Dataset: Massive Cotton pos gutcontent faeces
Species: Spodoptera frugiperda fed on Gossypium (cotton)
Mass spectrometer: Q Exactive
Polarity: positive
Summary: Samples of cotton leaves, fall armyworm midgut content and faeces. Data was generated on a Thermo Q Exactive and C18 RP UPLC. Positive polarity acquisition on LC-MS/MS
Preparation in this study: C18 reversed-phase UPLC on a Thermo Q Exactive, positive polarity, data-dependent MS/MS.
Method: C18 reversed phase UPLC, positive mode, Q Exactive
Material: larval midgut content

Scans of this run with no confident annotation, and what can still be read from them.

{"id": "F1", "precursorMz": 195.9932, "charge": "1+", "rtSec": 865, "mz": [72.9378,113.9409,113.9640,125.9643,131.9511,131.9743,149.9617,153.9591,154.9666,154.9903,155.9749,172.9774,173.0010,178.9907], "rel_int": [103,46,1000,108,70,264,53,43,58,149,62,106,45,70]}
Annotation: Likely inorganic or metal-containing ion.

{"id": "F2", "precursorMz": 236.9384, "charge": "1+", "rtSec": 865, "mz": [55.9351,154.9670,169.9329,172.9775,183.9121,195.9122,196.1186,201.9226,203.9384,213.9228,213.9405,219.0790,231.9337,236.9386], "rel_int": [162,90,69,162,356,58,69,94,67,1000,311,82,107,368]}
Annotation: Likely inorganic or metal-containing ion.

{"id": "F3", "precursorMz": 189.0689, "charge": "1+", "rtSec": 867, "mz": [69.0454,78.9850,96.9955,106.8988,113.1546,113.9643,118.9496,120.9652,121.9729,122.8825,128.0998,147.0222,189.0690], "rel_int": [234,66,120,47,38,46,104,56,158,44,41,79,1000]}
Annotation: Mass differences fit C3H6 to 147.0222. Low-mass fragments fit 69.0454 C3H5N2+. No formula scored well. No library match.

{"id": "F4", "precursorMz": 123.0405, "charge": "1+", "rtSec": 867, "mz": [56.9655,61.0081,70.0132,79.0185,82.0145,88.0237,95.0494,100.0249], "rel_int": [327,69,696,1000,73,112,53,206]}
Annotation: Likely magnesium adduct ion: MgC4H7N2O+.

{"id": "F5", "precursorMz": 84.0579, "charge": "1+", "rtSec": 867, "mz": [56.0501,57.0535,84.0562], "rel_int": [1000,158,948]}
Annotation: Ion C3H6N3+, likely [M+H]+ of C3H5N3; structure open.

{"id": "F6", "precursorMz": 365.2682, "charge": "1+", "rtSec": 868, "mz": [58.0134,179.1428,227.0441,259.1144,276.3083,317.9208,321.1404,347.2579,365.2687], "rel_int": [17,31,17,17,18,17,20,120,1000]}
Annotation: Ion formula probably C22H37O4+.

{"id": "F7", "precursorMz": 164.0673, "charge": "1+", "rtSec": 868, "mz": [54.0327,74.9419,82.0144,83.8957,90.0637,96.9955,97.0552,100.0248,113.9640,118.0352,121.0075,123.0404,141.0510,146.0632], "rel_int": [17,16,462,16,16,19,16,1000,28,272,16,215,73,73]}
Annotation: Likely magnesium adduct ion: MgC6H10N3O+.

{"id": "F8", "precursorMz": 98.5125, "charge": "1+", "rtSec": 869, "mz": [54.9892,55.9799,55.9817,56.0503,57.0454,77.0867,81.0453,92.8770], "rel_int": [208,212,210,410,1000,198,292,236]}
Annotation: No formula scored well. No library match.

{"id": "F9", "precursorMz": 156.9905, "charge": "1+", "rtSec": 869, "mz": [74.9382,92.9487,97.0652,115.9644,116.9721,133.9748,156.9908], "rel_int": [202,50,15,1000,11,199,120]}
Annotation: Likely inorganic or metal-containing ion.

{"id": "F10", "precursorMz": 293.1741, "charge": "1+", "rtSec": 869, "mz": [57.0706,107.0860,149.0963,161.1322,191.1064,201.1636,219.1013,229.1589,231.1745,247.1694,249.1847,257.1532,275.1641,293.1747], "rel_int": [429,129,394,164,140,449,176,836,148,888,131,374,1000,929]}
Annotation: Ion C17H25O4+, likely [M+H]+ of C17H24O4; structure open.
Assigned peaks: m/z 57.0706 C4H9+; m/z 107.0860 C8H11+ loss of C9H14O4; m/z 149.0963 C10H13O+ loss of C7H12O3; m/z 161.1322 C12H17+ loss of C5H8O4; m/z 191.1064 C12H15O2+ loss of C5H10O2; m/z 201.1636 C15H21+ loss of C2H4O4; m/z 219.1013 C13H15O3+ loss of C4H10O; m/z 229.1589 C16H21O+ loss of CH2O2 + H2O; m/z 231.1745 C16H23O+ loss of CH2O3; m/z 247.1694 C16H23O2+ loss of CH2O2; m/z 249.1847 C16H25O2+ loss of CO2; m/z 275.1641 C17H23O3+ loss of H2O; m/z 293.1747 precursor

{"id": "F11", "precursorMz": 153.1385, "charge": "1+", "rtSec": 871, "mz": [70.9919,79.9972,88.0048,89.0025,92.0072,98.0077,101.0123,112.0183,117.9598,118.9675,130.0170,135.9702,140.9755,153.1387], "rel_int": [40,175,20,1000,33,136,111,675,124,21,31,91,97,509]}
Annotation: Ion formula C9H17N2+; adduct and structure open. This ion alone may not settle the call. Much of the strong signal is not assigned to this ion.

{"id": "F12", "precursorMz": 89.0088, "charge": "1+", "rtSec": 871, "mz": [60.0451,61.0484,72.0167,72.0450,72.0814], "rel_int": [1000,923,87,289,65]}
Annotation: No formula scored well. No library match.

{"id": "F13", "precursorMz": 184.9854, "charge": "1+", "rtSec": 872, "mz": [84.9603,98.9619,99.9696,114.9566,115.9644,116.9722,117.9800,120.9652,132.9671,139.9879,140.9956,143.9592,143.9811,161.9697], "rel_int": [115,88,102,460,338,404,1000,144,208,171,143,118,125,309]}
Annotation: Likely inorganic or metal-containing ion.

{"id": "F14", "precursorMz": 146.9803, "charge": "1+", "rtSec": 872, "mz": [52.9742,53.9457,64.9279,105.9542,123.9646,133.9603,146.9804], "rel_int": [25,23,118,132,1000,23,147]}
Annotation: Likely magnesium adduct ion: MgC2H4N2O2Cl+.

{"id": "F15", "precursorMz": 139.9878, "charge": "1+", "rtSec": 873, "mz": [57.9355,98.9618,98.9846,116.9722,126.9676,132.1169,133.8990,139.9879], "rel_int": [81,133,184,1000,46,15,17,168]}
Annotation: Likely inorganic or metal-containing ion.
